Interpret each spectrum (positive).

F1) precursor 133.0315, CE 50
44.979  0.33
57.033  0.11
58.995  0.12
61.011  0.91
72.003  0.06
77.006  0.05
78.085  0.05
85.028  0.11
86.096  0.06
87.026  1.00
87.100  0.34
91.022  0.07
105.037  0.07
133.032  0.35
Precursor loses CH2O2 to 87.026, CH4S to 85.028. C5H9O2S+; most likely C5H8O2S as [M+H]+. No structure assigned. Confidence 0.73. Eluted at 11.2 min.
Structure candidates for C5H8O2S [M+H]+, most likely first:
- 3-methylsulfanyloxolan-2-one, CSC1CCOC1=O 0.19
- other 0.81

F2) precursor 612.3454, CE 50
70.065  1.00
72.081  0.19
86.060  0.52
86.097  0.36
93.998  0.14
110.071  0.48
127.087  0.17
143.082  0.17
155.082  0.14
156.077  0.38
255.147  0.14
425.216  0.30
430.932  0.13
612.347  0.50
C26H46N9O8+; most likely C26H45N9O8 as [M+H]+. No structure assigned. Class: Polypeptides. Confidence 0.73. Eluted at 11.2 min.

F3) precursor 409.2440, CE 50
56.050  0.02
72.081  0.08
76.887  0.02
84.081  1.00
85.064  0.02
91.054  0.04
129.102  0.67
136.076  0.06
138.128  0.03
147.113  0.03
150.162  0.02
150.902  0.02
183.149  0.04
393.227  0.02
Tentatively Lys-Val-Tyr, CC(C)C(NC(=O)C(N)CCCCN)C(=O)NC(Cc1ccc(O)cc1)C(=O)O or a related isomer (C20H32N4O5, [M+H]+). Confidence 0.69. Eluted at 11.2 min.
Structure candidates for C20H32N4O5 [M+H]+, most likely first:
- Lys-Val-Tyr, CC(C)C(NC(=O)C(N)CCCCN)C(=O)NC(Cc1ccc(O)cc1)C(=O)O 0.69
- other 0.31

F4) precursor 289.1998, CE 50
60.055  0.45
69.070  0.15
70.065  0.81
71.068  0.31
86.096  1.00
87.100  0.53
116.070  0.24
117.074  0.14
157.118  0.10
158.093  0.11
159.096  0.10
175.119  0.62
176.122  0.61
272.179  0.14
Fragments with one fitting formula: 158.093 C6H12N3O2+, 86.096 C5H12N+, 70.065 C4H8N+, 69.070 C5H9+. The spectrum may be mixed. Eluted at 11.2 min.

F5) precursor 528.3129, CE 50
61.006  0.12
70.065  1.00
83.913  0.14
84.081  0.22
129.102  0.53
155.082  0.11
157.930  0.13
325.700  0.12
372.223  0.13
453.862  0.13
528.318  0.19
Tentative composition C23H42N7O7+. Confidence 0.54. Eluted at 11.2 min.

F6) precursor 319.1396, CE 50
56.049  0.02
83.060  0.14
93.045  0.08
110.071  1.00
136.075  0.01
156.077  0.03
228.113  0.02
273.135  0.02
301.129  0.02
Tentatively histidyltyrosine, NC(Cc1cnc[nH]1)C(=O)NC(Cc1ccc(O)cc1)C(=O)O or a related isomer (C15H18N4O4, [M+H]+). Class: Carboxylic acids and derivatives. Confidence 0.52. Eluted at 11.2 min.
Structure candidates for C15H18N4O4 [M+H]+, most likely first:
- histidyltyrosine, NC(Cc1cnc[nH]1)C(=O)NC(Cc1ccc(O)cc1)C(=O)O 0.34
- other 0.66

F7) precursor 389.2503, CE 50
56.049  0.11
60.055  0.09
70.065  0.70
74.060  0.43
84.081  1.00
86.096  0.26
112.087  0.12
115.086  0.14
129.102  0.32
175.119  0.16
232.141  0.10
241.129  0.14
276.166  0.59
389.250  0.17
Tentatively threonylisoleucylarginine, CCC(C)C(NC(=O)C(N)C(C)O)C(=O)NC(CCCN=C(N)N)C(=O)O or a related isomer (C16H32N6O5, [M+H]+). Class: Polypeptides. Confidence 0.51. Eluted at 11.2 min.

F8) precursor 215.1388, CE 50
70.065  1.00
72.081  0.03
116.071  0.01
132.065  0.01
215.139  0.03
Likely H-Pro-Val-OH, CC(C)C(NC(=O)C1CCCN1)C(=O)O or a close isomer (C10H18N2O3, [M+H]+). Class: Carboxylic acids and derivatives. Confidence 0.78. Eluted at 11.2 min.
Structure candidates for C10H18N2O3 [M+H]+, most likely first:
- H-Pro-Val-OH, CC(C)C(NC(=O)C1CCCN1)C(=O)O 0.78
- other 0.22

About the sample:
Organism: Escherichia coli
Mass spectrometer: Thermo Orbitrap Exploris 240
Dose: 4x MIC
Time: 2 h
Strain: clinical isolate
Material: culture supernatant
Study: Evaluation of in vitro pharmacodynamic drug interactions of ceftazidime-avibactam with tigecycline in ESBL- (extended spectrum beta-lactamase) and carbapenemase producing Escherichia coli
